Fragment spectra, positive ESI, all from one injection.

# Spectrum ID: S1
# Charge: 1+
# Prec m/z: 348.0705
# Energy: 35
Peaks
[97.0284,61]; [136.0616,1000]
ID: [M+H]+ of C10H14N5O7P; probably adenosine 5'-monophosphate, Nc1ncnc2c1ncn2C1OC(COP(=O)(O)O)C(O)C1O or a near isomer. A better scan would help confirm this. Elutes at 1.9 min.
Chance of each structure: 32% adenosine 5'-monophosphate, Nc1ncnc2c1ncn2C1OC(COP(=O)(O)O)C(O)C1O as [M+H]+ | 9% 2'-Adenylic acid, Nc1ncnc2c1ncn2C1OC(CO)C(O)C1OP(=O)(O)O as [M+H]+ | 4% 3'-AMP, Nc1ncnc2c1ncn2C1OC(CO)C(OP(=O)(O)O)C1O as [M+H]+ | 3% Nc1ncnc2c1ncn2C1OC(CO)C(O[P+](O)(O)O)C1O as [M]+ | 3% Alpha-adenosine monophosphate, Nc1ncnc2ncn(C3OC(COP(=O)(O)O)C(O)C3O)c12 as [M+H]+ | 49% other
Peak assignments: 136.0616 C5H6N5+ | 97.0284 C5H5O2+

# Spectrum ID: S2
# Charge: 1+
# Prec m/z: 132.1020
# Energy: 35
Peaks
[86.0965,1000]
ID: [M+H]+ of C6H13NO2; a weak lead is Isoleucine, CCC(C)C(N)C(=O)O or something close to it. Likely class: Carboxylic acids and derivatives. Elutes at 2.0 min.
Chance of each structure for C6H13NO2 [M+H]+: 53% Isoleucine, CCC(C)C(N)C(=O)O | 9% Leucine, CC(C)CC(N)C(=O)O | 3% Norleucine, CCCCC(N)C(=O)O | 35% other
Peak assignments: 86.0965 C5H12N+ (loss of CH2O2)

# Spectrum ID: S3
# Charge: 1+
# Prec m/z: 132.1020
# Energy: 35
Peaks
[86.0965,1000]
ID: [M+H]+ of C6H13NO2; a weak lead is Isoleucine, CCC(C)C(N)C(=O)O or something close to it. Likely class: Carboxylic acids and derivatives. Elutes at 2.0 min.
Chance of each structure for C6H13NO2 [M+H]+: 53% Isoleucine, CCC(C)C(N)C(=O)O | 9% Leucine, CC(C)CC(N)C(=O)O | 3% Norleucine, CCCCC(N)C(=O)O | 35% other
Peak assignments: 86.0965 C5H12N+ (loss of CH2O2)

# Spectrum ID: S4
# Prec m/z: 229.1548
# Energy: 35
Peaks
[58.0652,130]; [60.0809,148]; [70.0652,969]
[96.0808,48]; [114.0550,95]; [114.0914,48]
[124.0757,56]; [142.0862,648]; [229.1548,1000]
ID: [M]+ of C11H21N2O3; best candidate, uncertain: Tmap, CC(C(=O)N1CCCC1C(=O)[O-])[N+](C)(C)C. Likely class: Carboxylic acids and derivatives. Elutes at 2.7 min.
Chance of each structure for C11H20N2O3 [M]+: 70% Tmap, CC(C(=O)N1CCCC1C(=O)[O-])[N+](C)(C)C | 30% other
Peak assignments: 229.1548 precursor | 142.0862 C7H12NO2+ (loss of C4H9NO) | 124.0757 C7H10NO+ | 114.0914 C6H12NO+ | 114.0550 C5H8NO2+ | 96.0808 C6H10N+ | 70.0652 C4H8N+ | 60.0809 C3H10N+ | 58.0652 C3H8N+

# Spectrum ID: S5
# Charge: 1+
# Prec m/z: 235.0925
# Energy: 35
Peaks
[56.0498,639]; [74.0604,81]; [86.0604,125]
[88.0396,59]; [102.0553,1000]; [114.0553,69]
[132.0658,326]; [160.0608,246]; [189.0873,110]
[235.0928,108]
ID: Likely Ethylenediaminetriacetic acid, O=C(O)CNCCN(CC(=O)O)CC(=O)O (C8H14N2O6, [M+H]+). Likely class: Carboxylic acids and derivatives. Elutes at 2.8 min.
Chance of each structure for C8H14N2O6 [M+H]+: 71% Ethylenediaminetriacetic acid, O=C(O)CNCCN(CC(=O)O)CC(=O)O | 29% other
Peak assignments: 235.0928 precursor | 189.0873 C7H13N2O4+ (loss of CH2O2) | 160.0608 C6H10NO4+ (piece *CCN(CC(=O)O)CC(=O)O) | 132.0658 C5H10NO3+ | 114.0553 C5H8NO2+ | 102.0553 C4H8NO2+ (piece *CCNCC(=O)O) | 88.0396 C3H6NO2+ | 86.0604 C4H8NO+ | 74.0604 C3H8NO+ | 56.0498 C3H6N+

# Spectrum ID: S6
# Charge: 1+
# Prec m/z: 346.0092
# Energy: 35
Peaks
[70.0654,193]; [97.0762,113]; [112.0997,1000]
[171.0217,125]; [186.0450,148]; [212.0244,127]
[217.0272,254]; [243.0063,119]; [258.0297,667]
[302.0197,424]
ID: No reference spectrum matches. No formula scored well. Mass differences fit CO2 to 302.0197. Low-mass fragments fit 97.0762 C5H9N2+, 70.0654 C4H8N+. Often a marker: 70.0654 (proline immonium); isomers are possible. Elutes at 2.8 min.

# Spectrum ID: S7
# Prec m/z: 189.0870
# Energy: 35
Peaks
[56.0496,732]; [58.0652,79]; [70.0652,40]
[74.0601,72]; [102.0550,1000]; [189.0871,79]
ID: [M+H]+ of C7H12N2O4; best candidate, uncertain: 2-[3-(carboxymethyl)imidazolidin-1-yl]acetic acid, O=C(O)CN1CCN(CC(=O)O)C1. Likely class: Carboxylic acids and derivatives. Elutes at 2.8 min.
Chance of each structure for C7H12N2O4 [M+H]+: 62% 2-[3-(carboxymethyl)imidazolidin-1-yl]acetic acid, O=C(O)CN1CCN(CC(=O)O)C1 | 38% other
Peak assignments: 189.0871 precursor | 102.0550 C4H8NO2+ (loss of C3H5NO2) | 74.0601 C3H8NO+ | 70.0652 C4H8N+ | 58.0652 C3H8N+ | 56.0496 C3H6N+

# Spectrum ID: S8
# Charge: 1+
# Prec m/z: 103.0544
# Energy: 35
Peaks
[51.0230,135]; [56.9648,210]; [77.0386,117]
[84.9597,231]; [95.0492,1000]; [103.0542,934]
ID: Ion formula C8H7+; adduct and structure open. May be an in-source fragment. Much of the strong signal is not assigned to this ion. Elutes at 3.1 min.

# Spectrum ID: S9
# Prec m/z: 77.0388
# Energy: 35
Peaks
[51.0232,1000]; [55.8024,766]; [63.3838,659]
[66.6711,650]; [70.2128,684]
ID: Ion formula C6H5+; adduct and structure open. Another ion of the same compound would help confirm this. Much of the strong signal is not assigned to this ion. Elutes at 3.1 min.

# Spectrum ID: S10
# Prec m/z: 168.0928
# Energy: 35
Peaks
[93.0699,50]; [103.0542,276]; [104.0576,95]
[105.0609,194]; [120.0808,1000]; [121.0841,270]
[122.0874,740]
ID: Likely Phenylalanine, NC(Cc1ccccc1)C(=O)O (C9H11NO2, [M+H]+). Likely class: Carboxylic acids and derivatives. What was isolated is the M+2 isotope of that ion. The spectrum may be mixed. Elutes at 3.2 min.

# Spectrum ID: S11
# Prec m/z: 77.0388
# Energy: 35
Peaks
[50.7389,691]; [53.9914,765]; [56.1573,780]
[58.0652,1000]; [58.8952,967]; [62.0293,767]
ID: Ion formula C6H5+; adduct and structure open. May be an in-source fragment. Much of the strong signal is not assigned to this ion. Elutes at 3.2 min.

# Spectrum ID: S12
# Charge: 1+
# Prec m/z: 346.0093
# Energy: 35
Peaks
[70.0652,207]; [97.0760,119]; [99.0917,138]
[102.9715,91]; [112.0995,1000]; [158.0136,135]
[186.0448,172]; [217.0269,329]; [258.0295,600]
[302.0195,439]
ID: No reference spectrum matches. No formula scored well. Mass differences fit CO2 to 302.0195. Low-mass fragments fit 99.0917 C5H11N2+, 97.0760 C5H9N2+, 70.0652 C4H8N+. Often a marker: 70.0652 (proline immonium); isomers are possible. Elutes at 3.4 min.

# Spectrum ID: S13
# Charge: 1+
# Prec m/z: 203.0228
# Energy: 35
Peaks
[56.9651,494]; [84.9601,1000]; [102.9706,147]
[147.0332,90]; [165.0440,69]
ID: Probably not a sample metabolite as such: calcium adduct ion, CaC6H11O5+. Elutes at 4.0 min.

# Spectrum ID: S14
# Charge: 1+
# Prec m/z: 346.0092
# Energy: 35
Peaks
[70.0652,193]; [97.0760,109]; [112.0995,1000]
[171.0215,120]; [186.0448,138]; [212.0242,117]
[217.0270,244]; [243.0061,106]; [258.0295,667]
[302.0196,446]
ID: Probably not a sample metabolite as such: iron adduct ion, FeC10H14N2O8+. A better scan would help confirm this. Elutes at 4.1 min.

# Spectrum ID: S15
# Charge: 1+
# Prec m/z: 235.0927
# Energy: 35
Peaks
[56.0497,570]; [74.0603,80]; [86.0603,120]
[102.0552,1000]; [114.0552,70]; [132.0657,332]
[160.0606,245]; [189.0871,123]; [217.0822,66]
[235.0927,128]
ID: Likely Ethylenediaminetriacetic acid, O=C(O)CNCCN(CC(=O)O)CC(=O)O (C8H14N2O6, [M+H]+). Likely class: Carboxylic acids and derivatives. Elutes at 4.3 min.
Chance of each structure for C8H14N2O6 [M+H]+: 71% Ethylenediaminetriacetic acid, O=C(O)CNCCN(CC(=O)O)CC(=O)O | 29% other
Peak assignments: 235.0927 precursor | 217.0822 C8H13N2O5+ (loss of H2O) | 189.0871 C7H13N2O4+ (loss of CH2O2) | 160.0606 C6H10NO4+ (piece *CCN(CC(=O)O)CC(=O)O) | 132.0657 C5H10NO3+ | 114.0552 C5H8NO2+ | 102.0552 C4H8NO2+ (piece *CCNCC(=O)O) | 86.0603 C4H8NO+ | 74.0603 C3H8NO+ | 56.0497 C3H6N+

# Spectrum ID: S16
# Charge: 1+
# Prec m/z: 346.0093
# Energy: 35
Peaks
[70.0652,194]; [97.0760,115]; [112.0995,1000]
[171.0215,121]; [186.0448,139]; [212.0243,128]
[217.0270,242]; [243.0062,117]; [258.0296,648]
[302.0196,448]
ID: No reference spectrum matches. No formula scored well. Mass differences fit CO2 to 302.0196. Low-mass fragments fit 97.0760 C5H9N2+, 70.0652 C4H8N+. Often a marker: 70.0652 (proline immonium); isomers are possible. Elutes at 4.7 min.

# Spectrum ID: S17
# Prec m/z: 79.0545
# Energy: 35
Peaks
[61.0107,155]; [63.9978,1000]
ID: Ion formula C6H7+; adduct and structure open. May be an in-source fragment. Much of the strong signal is not assigned to this ion. The spectrum may be mixed. Elutes at 4.8 min.

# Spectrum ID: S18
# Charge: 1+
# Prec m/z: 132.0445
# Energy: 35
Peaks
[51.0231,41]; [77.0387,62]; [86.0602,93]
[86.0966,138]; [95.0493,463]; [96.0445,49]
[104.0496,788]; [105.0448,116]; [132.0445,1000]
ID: Best ion formula, uncertain: C8H6NO+. This spectrum alone may not be enough to confirm it. Elutes at 4.8 min.

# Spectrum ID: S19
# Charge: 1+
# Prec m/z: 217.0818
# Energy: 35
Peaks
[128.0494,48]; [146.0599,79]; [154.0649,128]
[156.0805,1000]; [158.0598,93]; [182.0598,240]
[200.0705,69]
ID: Ion formula C8H13N2O5+; adduct and structure open. A better scan would help confirm this. Much of the strong signal is not assigned to this ion. Elutes at 4.9 min.

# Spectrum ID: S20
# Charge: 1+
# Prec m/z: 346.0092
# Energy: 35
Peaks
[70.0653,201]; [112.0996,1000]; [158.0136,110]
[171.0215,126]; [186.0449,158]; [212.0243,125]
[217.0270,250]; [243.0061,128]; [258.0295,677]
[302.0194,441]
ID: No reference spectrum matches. No formula scored well. Mass differences fit CO2 to 302.0194. Low-mass fragments fit 70.0653 C4H8N+. Often a marker: 70.0653 (proline immonium); isomers are possible. Elutes at 5.2 min.

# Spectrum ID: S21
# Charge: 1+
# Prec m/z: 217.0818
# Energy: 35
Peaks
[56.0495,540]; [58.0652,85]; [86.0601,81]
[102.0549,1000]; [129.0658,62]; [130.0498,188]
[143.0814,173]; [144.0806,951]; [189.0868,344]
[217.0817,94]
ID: C8H13N2O5+; most likely C8H12N2O5 as [M+H]+. No structure assigned. Likely class: Carboxylic acids and derivatives. Elutes at 5.3 min.
Chance of each structure: 29% 2-[4-(carboxymethyl)-3-oxopiperazin-1-yl]acetic acid, O=C(O)CN1CCN(CC(=O)O)C(=O)C1 as [M+H]+ | 18% Ethylenediaminetriacetic acid, O=C(O)CNCCN(CC(=O)O)CC(=O)O as [M+H-H2O]+ | 53% other
Peak assignments: 217.0817 precursor | 189.0868 C7H13N2O4+ (loss of CO) | 143.0814 C6H11N2O2+ (loss of C2H2O3) | 130.0498 C5H8NO3+ (loss of C3H5NO2) | 129.0658 C5H9N2O2+ (loss of C3H4O3) | 102.0549 C4H8NO2+ | 86.0601 C4H8NO+ | 58.0652 C3H8N+ | 56.0495 C3H6N+

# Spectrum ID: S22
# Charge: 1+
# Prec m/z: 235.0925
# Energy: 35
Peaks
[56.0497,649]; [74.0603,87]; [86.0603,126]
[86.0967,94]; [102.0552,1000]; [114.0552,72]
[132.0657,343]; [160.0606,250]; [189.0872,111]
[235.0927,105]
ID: [M+H]+ of C8H14N2O6; best candidate, uncertain: Ethylenediaminetriacetic acid, O=C(O)CNCCN(CC(=O)O)CC(=O)O. Likely class: Carboxylic acids and derivatives. Elutes at 5.3 min.
Chance of each structure for C8H14N2O6 [M+H]+: 68% Ethylenediaminetriacetic acid, O=C(O)CNCCN(CC(=O)O)CC(=O)O | 32% other
Peak assignments: 235.0927 precursor | 189.0872 C7H13N2O4+ (loss of CH2O2) | 160.0606 C6H10NO4+ (loss of C2H5NO2) | 132.0657 C5H10NO3+ | 114.0552 C5H8NO2+ | 102.0552 C4H8NO2+ | 86.0967 C5H12N+ | 86.0603 C4H8NO+ | 74.0603 C3H8NO+ | 56.0497 C3H6N+

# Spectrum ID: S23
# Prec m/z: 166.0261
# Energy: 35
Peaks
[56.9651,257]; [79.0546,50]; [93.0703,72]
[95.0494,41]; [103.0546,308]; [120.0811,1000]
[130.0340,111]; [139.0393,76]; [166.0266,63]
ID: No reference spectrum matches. No formula scored well. Elutes at 5.3 min.

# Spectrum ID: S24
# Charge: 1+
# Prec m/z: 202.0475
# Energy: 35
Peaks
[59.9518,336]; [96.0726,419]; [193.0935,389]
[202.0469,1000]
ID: Ion formula C9H9NNaO3+; adduct and structure open. Another ion of the same compound would help confirm this. Much of the strong signal is not assigned to this ion. Elutes at 5.3 min.

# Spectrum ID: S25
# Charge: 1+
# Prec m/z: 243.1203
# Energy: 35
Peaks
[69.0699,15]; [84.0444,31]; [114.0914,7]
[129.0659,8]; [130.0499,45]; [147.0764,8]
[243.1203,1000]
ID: Ion formula C10H20NaO5+; adduct and structure open. Another ion of the same compound would help confirm this. Elutes at 5.6 min.

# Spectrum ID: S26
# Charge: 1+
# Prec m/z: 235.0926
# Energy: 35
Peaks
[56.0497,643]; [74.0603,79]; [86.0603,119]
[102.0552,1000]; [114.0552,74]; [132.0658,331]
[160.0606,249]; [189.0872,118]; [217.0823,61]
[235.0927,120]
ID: Likely Ethylenediaminetriacetic acid, O=C(O)CNCCN(CC(=O)O)CC(=O)O (C8H14N2O6, [M+H]+). Likely class: Carboxylic acids and derivatives. Elutes at 5.7 min.
Chance of each structure for C8H14N2O6 [M+H]+: 71% Ethylenediaminetriacetic acid, O=C(O)CNCCN(CC(=O)O)CC(=O)O | 29% other
Peak assignments: 235.0927 precursor | 217.0823 C8H13N2O5+ (loss of H2O) | 189.0872 C7H13N2O4+ (loss of CH2O2) | 160.0606 C6H10NO4+ (piece *CCN(CC(=O)O)CC(=O)O) | 132.0658 C5H10NO3+ | 114.0552 C5H8NO2+ | 102.0552 C4H8NO2+ (piece *CCNCC(=O)O) | 86.0603 C4H8NO+ | 74.0603 C3H8NO+ | 56.0497 C3H6N+

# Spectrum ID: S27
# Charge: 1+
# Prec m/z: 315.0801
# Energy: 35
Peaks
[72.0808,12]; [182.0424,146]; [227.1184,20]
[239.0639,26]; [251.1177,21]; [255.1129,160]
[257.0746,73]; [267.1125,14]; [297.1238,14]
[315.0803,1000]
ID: Ion formula C10H16N2NaO8+; adduct and structure open. Likely class: Carboxylic acids and derivatives. Elutes at 5.7 min.
Peak assignments: 315.0803 precursor | 257.0746 C8H14N2NaO6+ (loss of C2H2O2) | 239.0639 C8H12N2NaO5+ (loss of C2H4O3) | 182.0424 C6H9NNaO4+ | 72.0808 C4H10N+

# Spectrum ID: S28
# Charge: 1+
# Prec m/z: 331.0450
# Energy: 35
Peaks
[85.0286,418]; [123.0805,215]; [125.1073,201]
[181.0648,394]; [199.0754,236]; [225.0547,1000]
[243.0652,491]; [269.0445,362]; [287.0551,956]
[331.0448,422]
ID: Probably not a sample metabolite as such: calcium adduct ion, CaC10H15N2O8+. Elutes at 5.8 min.

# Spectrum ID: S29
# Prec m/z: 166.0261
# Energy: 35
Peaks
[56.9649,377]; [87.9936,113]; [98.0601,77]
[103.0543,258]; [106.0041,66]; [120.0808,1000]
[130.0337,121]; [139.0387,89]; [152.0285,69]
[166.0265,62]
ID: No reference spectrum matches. No formula scored well. Low-mass fragments fit 98.0601 C5H8NO+. Elutes at 6.3 min.

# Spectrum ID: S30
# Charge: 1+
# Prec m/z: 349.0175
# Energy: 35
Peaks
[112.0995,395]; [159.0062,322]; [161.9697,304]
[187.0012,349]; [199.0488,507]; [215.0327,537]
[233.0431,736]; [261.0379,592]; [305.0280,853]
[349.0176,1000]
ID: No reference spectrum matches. No formula scored well. Mass differences fit CO2 to 305.0280. Elutes at 6.4 min.

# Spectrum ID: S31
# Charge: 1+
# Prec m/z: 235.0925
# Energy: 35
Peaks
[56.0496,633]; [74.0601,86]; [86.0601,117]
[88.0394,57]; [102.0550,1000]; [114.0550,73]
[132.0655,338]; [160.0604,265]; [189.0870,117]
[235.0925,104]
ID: Likely Ethylenediaminetriacetic acid, O=C(O)CNCCN(CC(=O)O)CC(=O)O (C8H14N2O6, [M+H]+). Likely class: Carboxylic acids and derivatives. Elutes at 6.4 min.
Chance of each structure for C8H14N2O6 [M+H]+: 71% Ethylenediaminetriacetic acid, O=C(O)CNCCN(CC(=O)O)CC(=O)O | 29% other
Peak assignments: 235.0925 precursor | 189.0870 C7H13N2O4+ (loss of CH2O2) | 160.0604 C6H10NO4+ (piece *CCN(CC(=O)O)CC(=O)O) | 132.0655 C5H10NO3+ | 114.0550 C5H8NO2+ | 102.0550 C4H8NO2+ (piece *CCNCC(=O)O) | 88.0394 C3H6NO2+ | 86.0601 C4H8NO+ | 74.0601 C3H8NO+ | 56.0496 C3H6N+

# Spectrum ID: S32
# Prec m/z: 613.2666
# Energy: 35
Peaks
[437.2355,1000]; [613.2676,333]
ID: C24H46NaO16+; most likely C24H46O16 as [M+Na]+. No structure assigned. Likely class: Organooxygen compounds. Another ion of the same compound would help confirm this. Elutes at 6.7 min.
Peak assignments: 613.2676 precursor | 437.2355 C18H38NaO10+

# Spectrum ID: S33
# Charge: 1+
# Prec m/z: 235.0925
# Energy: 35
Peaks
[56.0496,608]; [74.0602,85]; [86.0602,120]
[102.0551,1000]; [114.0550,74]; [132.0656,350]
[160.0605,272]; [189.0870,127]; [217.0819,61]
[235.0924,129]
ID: Likely Ethylenediaminetriacetic acid, O=C(O)CNCCN(CC(=O)O)CC(=O)O (C8H14N2O6, [M+H]+). Likely class: Carboxylic acids and derivatives. Elutes at 6.9 min.
Chance of each structure for C8H14N2O6 [M+H]+: 71% Ethylenediaminetriacetic acid, O=C(O)CNCCN(CC(=O)O)CC(=O)O | 29% other
Peak assignments: 235.0924 precursor | 217.0819 C8H13N2O5+ (loss of H2O) | 189.0870 C7H13N2O4+ (loss of CH2O2) | 160.0605 C6H10NO4+ (piece *CCN(CC(=O)O)CC(=O)O) | 132.0656 C5H10NO3+ | 114.0550 C5H8NO2+ | 102.0551 C4H8NO2+ (piece *CCNCC(=O)O) | 86.0602 C4H8NO+ | 74.0602 C3H8NO+ | 56.0496 C3H6N+

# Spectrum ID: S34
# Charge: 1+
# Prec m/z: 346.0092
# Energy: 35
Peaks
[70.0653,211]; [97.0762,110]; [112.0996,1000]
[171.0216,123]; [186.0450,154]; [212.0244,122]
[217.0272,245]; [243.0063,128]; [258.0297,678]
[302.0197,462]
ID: Probably not a sample metabolite as such: iron adduct ion, FeC10H14N2O8+. Elutes at 7.0 min.

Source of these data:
Instrument: Thermo Orbitrap ID-X tribrid
Sample metadata: run type: pooled QC; chromatography: Reversed phase; Thermo Accucore C18 (100 2.1mm, 2.6um); material: Blood (plasma)
Project: Metabolomics of COVID patients
Accession: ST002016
